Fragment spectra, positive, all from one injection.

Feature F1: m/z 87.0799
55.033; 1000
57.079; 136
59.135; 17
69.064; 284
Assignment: The ion is C5H11O+. A better scan would help confirm this. Some main peaks are unassigned, so the spectrum may be mixed. Retention time: 822 s.

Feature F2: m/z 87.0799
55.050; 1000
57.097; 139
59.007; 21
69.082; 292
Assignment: Ion formula probably C5H11O+. Some main peaks are unassigned, so the spectrum may be mixed. Retention time: 823 s.

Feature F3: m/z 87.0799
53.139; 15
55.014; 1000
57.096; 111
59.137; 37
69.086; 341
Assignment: The ion is C5H11O+. A better scan would help confirm this. Some main peaks are unassigned, so the spectrum may be mixed. Retention time: 824 s.

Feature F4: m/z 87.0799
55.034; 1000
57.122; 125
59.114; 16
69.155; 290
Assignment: Ion formula probably C5H11O+. A better scan would help confirm this. Some main peaks are unassigned, so the spectrum may be mixed. Retention time: 825 s.

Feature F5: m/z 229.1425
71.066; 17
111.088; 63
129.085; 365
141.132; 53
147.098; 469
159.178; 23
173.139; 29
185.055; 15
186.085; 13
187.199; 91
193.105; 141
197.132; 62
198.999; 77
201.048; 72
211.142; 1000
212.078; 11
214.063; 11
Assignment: Ion formula probably C12H21O4+. A better scan would help confirm this. Some main peaks are unassigned, so the spectrum may be mixed. Retention time: 827 s.

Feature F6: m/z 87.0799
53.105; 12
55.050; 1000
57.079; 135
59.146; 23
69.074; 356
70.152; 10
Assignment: Ion formula probably C5H11O+. Some main peaks are unassigned, so the spectrum may be mixed. Retention time: 828 s.

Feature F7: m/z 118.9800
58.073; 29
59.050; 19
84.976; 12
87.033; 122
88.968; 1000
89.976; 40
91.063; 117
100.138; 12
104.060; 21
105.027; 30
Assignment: Likely inorganic or metal-containing ion. A better scan would help confirm this. (p = 0.78). Retention time: 837 s.

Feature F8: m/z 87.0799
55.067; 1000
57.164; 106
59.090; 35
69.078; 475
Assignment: Ion formula probably C5H11O+. Some main peaks are unassigned, so the spectrum may be mixed. Retention time: 838 s.

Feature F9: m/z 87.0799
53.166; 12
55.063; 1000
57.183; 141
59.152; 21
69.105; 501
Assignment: Ion formula probably C5H11O+. A better scan would help confirm this. Some main peaks are unassigned, so the spectrum may be mixed. Retention time: 839 s.

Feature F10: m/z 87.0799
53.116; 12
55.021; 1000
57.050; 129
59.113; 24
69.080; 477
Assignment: Ion formula probably C5H11O+. A better scan would help confirm this. Some main peaks are unassigned, so the spectrum may be mixed. Retention time: 841 s.

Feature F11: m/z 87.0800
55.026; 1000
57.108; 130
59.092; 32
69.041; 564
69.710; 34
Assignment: The ion is C5H11O+. A better scan would help confirm this. Some main peaks are unassigned, so the spectrum may be mixed. Retention time: 850 s.

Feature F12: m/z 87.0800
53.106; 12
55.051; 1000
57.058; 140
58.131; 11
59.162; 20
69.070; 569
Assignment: C5H11O+; most likely C5H10O as [M+H]+. No structure assigned. Some main peaks are unassigned, so the spectrum may be mixed. Retention time: 851 s.

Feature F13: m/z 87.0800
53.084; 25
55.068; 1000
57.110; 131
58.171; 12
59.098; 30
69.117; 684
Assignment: Ion formula probably C5H11O+. Some main peaks are unassigned, so the spectrum may be mixed. Retention time: 852 s.

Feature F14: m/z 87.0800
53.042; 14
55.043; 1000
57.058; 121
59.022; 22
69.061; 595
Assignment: Ion formula probably C5H11O+. A better scan would help confirm this. Some main peaks are unassigned, so the spectrum may be mixed. Retention time: 856 s.

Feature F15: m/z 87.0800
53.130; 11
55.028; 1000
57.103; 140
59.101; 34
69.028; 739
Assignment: The ion is C5H11O+. A better scan would help confirm this. Some main peaks are unassigned, so the spectrum may be mixed. Retention time: 857 s.

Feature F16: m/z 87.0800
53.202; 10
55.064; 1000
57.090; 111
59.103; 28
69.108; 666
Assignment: The ion is C5H11O+. A better scan would help confirm this. Some main peaks are unassigned, so the spectrum may be mixed. Retention time: 858 s.

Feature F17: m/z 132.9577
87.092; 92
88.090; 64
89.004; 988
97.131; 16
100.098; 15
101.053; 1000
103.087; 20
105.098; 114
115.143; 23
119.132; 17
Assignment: Likely inorganic or metal-containing ion. A better scan would help confirm this. (p = 0.70). Retention time: 865 s.

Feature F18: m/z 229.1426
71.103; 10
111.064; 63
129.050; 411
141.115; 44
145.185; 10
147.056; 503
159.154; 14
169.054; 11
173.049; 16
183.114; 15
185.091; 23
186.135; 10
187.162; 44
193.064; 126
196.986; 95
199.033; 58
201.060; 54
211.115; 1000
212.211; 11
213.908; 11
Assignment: Ion formula probably C12H21O4+. A better scan would help confirm this. Some main peaks are unassigned, so the spectrum may be mixed. Retention time: 877 s.

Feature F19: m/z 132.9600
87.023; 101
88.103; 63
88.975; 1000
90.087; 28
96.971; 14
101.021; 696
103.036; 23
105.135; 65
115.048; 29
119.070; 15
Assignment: Likely inorganic or metal-containing ion. A better scan would help confirm this. (p = 0.78). Retention time: 911 s.

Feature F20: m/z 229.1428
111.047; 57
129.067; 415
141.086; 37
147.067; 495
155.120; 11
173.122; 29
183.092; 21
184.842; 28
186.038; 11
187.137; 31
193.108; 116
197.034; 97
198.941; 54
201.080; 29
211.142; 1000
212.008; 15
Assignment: Ion formula probably C12H21O4+. A better scan would help confirm this. Some main peaks are unassigned, so the spectrum may be mixed. Retention time: 927 s.

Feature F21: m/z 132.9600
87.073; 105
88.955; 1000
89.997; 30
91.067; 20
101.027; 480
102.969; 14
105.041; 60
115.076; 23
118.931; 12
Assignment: Likely inorganic or metal-containing ion. A better scan would help confirm this. (p = 0.78). Retention time: 962 s.

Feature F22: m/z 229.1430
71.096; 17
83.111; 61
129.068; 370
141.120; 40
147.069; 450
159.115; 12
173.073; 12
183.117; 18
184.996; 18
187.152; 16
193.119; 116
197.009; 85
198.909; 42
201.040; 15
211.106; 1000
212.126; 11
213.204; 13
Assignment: Ion formula probably C12H21O4+. A better scan would help confirm this. Some main peaks are unassigned, so the spectrum may be mixed. Retention time: 964 s.

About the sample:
Organism: Homo sapiens
Instrument: LTQ Orbitrap Velos (Thermo Scientific)
Material: maternal plasma
Data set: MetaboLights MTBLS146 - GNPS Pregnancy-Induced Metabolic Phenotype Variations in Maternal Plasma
Tags: Homo sapiens
